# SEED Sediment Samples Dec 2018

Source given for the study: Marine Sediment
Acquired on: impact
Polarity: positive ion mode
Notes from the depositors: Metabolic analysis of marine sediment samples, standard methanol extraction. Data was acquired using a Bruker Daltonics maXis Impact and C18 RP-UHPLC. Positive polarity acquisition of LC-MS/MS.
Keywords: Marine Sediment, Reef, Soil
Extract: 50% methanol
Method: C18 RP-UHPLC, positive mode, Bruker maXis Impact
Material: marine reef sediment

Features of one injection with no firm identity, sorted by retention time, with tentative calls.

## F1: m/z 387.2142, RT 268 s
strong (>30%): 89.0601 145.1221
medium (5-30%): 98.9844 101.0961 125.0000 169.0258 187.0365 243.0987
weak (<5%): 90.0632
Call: Likely bis[2-(2-butoxyethoxy)ethyl] hydrogen phosphate, CCCCOCCOCCOP(=O)(O)OCCOCCOCCCC (C16H35O8P, [M+H]+). (p = 0.70).
Possible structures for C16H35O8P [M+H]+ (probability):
- bis[2-(2-butoxyethoxy)ethyl] hydrogen phosphate, CCCCOCCOCCOP(=O)(O)OCCOCCOCCCC 70%
- none of these 30%

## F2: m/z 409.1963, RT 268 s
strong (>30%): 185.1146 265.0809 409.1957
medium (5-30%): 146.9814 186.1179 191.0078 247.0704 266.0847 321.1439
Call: Main product ions: 265.0809 C8H19NaO6P+, 185.1146 C8H18NaO3+. [M+Na]+ of C16H35O8P; best candidate, uncertain: bis[2-(2-butoxyethoxy)ethyl] hydrogen phosphate, CCCCOCCOCCOP(=O)(O)OCCOCCOCCCC. Class: Organic phosphoric acids and derivatives. (p = 0.69).
Possible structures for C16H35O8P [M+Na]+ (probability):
- bis[2-(2-butoxyethoxy)ethyl] hydrogen phosphate, CCCCOCCOCCOP(=O)(O)OCCOCCOCCCC 69%
- none of these 31%

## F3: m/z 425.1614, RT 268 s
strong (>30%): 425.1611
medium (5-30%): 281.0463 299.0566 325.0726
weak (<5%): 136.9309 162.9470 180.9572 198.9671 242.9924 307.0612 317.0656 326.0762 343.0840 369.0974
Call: Likely metal adduct ion. (p = 0.51)

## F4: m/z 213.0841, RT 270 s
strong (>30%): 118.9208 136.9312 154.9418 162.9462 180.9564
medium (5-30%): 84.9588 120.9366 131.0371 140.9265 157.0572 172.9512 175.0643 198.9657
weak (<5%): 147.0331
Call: Likely inorganic or metal-containing ion. (p = 0.80)

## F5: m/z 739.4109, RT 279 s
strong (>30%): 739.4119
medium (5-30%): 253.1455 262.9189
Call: Ion formula C33H64NaO16+; adduct and structure open. This ion alone may not settle the call.

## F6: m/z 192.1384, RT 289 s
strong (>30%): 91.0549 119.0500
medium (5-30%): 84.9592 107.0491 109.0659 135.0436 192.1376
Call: Ion formula C12H18NO+; adduct and structure open. Class: Benzene and substituted derivatives. This scan alone may not settle the call. (p = 0.98)

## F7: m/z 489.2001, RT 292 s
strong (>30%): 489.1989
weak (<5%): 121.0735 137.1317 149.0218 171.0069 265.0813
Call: Tentative composition C26H30N2NaO6+. This scan alone may not settle the call. (p = 0.79)

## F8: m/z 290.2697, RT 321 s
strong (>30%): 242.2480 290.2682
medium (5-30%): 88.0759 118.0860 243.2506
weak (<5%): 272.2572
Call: Likely formula C16H35NO3 ([M+H]+, ion C16H36NO3+). Class: Organonitrogen compounds. (p = 0.81).
Possible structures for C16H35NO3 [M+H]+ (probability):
- N,N-bis(2-hydroxyethyl)dodecan-1-amine oxide, CCCCCCCCCCCC[N+]([O-])(CCO)CCO 46%
- none of these 54%
